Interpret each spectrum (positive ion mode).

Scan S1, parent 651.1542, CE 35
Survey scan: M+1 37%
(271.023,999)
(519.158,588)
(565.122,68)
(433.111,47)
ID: Composition C29H31O17+; not identified further. This scan alone may not settle the call. Observed at 72.1 min.
Fragment ions: 433.111 C21H21O10+; 565.122 C25H25O15+ loss of C4H6O2

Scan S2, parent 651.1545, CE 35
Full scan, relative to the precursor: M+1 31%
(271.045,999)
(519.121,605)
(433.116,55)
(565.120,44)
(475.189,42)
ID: Composition C29H31O17+; not identified further. This scan alone may not settle the call. Observed at 72.2 min.
Fragment ions: 271.045 C11H11O8+; 565.120 C25H25O15+ loss of C4H6O2

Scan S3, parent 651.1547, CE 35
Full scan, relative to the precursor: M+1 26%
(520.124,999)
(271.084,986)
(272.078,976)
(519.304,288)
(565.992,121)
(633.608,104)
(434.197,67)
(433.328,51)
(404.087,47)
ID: Composition C29H31O17+; not identified further. This scan alone may not settle the call. Much of the strong signal is not assigned to this ion. Observed at 72.2 min.

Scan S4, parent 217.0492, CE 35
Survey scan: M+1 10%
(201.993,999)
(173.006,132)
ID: Composition C12H9O4+; not identified further. This scan alone may not settle the call. Much of the strong signal is not assigned to this ion. Observed at 72.3 min.

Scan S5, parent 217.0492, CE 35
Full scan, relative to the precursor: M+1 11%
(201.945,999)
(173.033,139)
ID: Composition C12H9O4+; not identified further. This scan alone may not settle the call. Much of the strong signal is not assigned to this ion. Observed at 72.3 min.

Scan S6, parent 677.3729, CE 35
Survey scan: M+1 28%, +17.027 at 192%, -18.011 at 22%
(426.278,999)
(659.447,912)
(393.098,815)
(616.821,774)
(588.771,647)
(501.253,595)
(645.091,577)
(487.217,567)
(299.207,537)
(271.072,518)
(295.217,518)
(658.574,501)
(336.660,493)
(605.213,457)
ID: Tentative composition C33H57O14+. This ion alone may not settle the call. Much of the strong signal is not assigned to this ion. Observed at 72.3 min.

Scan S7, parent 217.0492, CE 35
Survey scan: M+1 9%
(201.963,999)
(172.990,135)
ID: Composition C12H9O4+; not identified further. This scan alone may not settle the call. Much of the strong signal is not assigned to this ion. Observed at 72.4 min.

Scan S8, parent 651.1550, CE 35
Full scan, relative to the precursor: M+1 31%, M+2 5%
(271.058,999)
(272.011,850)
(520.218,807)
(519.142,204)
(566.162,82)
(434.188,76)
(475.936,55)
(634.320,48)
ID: Composition C29H31O17+; not identified further. This scan alone may not settle the call. Observed at 72.4 min.

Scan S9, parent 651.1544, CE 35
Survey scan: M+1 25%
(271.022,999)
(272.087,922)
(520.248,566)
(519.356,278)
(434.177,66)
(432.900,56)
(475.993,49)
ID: Composition C29H31O17+; not identified further. This scan alone may not settle the call. Observed at 72.4 min.

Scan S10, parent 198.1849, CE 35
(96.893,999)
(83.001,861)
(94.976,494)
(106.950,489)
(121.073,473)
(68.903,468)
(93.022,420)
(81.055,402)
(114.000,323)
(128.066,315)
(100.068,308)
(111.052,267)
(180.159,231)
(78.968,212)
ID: Tentative composition C12H24NO+. Much of the strong signal is not assigned to this ion. The spectrum may be mixed. Observed at 72.5 min.

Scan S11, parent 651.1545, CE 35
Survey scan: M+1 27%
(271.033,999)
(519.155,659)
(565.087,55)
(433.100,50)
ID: Composition C29H31O17+; not identified further. This scan alone may not settle the call. Much of the strong signal is not assigned to this ion. Observed at 72.6 min.

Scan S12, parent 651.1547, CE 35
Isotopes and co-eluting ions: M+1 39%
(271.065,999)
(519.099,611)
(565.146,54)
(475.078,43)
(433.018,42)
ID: Composition C29H31O17+; not identified further. This scan alone may not settle the call. Observed at 72.6 min.
Fragment ions: 271.065 C8H15O10+; 519.099 C20H23O16+

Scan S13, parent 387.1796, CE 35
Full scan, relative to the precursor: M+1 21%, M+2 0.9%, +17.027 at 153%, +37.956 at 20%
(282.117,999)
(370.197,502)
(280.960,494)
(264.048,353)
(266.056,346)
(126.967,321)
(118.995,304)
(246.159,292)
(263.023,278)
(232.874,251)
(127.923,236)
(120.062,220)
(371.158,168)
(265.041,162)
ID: Tentative composition C22H27O6+. This scan alone may not settle the call. Much of the strong signal is not assigned to this ion. Observed at 72.8 min.

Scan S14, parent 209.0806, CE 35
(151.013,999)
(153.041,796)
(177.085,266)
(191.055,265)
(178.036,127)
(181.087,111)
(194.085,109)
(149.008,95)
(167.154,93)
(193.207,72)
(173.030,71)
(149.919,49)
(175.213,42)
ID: Tentative composition C11H13O4+. This scan alone may not settle the call. Much of the strong signal is not assigned to this ion. Observed at 72.8 min.

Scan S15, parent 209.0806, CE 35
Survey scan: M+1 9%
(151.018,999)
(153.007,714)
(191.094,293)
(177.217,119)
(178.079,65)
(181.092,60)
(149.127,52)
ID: Tentative composition C11H13O4+. This scan alone may not settle the call. Much of the strong signal is not assigned to this ion. Observed at 72.8 min.

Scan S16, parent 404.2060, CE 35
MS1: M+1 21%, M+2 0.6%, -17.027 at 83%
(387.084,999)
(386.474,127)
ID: Tentative composition C22H30NO6+. This ion alone may not settle the call. Much of the strong signal is not assigned to this ion. Observed at 72.9 min.

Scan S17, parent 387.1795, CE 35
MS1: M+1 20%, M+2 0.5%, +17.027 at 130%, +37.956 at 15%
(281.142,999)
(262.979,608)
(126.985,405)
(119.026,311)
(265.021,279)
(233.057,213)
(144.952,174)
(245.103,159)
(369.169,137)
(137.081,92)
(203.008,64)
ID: Tentative composition C22H27O6+. This scan alone may not settle the call. Much of the strong signal is not assigned to this ion. Observed at 73.0 min.

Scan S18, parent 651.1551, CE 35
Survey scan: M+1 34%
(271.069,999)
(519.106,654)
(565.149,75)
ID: Composition C29H31O17+; not identified further. This scan alone may not settle the call. Observed at 73.0 min.

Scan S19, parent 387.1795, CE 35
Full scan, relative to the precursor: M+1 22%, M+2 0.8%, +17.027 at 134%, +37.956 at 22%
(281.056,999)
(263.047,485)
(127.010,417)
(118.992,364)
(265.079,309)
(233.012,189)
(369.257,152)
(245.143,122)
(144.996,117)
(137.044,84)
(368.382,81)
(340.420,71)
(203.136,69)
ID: Tentative composition C22H27O6+. This scan alone may not settle the call. Much of the strong signal is not assigned to this ion. Observed at 73.0 min.

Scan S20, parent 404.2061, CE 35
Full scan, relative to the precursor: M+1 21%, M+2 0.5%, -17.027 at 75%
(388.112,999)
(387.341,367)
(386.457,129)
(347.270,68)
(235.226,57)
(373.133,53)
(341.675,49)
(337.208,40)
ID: Tentative composition C22H30NO6+. This ion alone may not settle the call. Much of the strong signal is not assigned to this ion. Observed at 73.1 min.

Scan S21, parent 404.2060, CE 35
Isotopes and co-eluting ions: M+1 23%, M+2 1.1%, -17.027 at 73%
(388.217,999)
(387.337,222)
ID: Tentative composition C22H30NO6+. This ion alone may not settle the call. Much of the strong signal is not assigned to this ion. Observed at 73.1 min.

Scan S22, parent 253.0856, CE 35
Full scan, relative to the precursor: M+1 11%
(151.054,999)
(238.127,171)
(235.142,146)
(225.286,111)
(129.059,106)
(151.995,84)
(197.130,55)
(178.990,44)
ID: Tentative composition C16H13O3+. Observed at 73.1 min.
Fragment ions: 151.054 C12H7+
Structure candidates for C16H12O3 [M+H]+, most likely first: 9% ethyl 9-oxofluorene-4-carboxylate, CCOC(=O)c1cccc2c1-c1ccccc1C2=O; 5% ethyl 9-oxofluorene-1-carboxylate, CCOC(=O)c1cccc2c1C(=O)c1ccccc1-2; 86% not listed

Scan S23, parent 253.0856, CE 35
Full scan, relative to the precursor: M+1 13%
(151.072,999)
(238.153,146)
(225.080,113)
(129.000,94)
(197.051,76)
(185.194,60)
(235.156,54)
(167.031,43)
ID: Candidate ion formulas, none certain: C8H17N2O5S+, score 0.08. Observed at 73.2 min.

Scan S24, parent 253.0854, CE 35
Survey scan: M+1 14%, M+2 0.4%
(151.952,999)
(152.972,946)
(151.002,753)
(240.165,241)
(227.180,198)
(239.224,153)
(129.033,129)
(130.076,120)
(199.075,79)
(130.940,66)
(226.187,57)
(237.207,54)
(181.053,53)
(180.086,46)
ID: Composition C16H13O3+; not identified further. This scan alone may not settle the call. Much of the strong signal is not assigned to this ion. Observed at 73.4 min.

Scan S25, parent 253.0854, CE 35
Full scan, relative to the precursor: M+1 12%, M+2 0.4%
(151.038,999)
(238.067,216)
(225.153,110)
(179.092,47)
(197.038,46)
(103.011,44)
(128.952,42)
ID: Composition C16H13O3+; not identified further. This scan alone may not settle the call. Observed at 73.5 min.

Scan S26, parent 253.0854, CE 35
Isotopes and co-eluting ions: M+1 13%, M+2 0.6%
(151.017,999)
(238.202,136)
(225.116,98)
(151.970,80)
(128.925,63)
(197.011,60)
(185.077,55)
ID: Likely formula C16H12O3 ([M+H]+, ion C16H13O3+). This scan alone may not settle the call. Observed at 73.6 min.

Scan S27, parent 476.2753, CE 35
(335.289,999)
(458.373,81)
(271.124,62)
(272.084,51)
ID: Tentative composition C23H43NO7P+. This scan alone may not settle the call. Observed at 73.6 min.

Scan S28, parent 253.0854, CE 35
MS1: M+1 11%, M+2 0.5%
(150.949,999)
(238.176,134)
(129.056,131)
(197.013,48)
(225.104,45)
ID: Composition C16H13O3+; not identified further. This scan alone may not settle the call. Much of the strong signal is not assigned to this ion. Observed at 73.6 min.

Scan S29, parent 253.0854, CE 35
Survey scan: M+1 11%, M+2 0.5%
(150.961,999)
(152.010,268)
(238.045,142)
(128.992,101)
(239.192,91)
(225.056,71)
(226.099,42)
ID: Composition C16H13O3+; not identified further. This scan alone may not settle the call. Observed at 73.6 min.

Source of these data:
Listed for the study as a whole: Petroselinum crispum, blank sample
Mass spectrometer: LTQ-FT (Thermo Fisher Scientific)
Sample metadata: organism: Petroselinum crispum; treatment: greenhouse grown; tissue: shoot
Dataset: LC-MS analysis of parsley
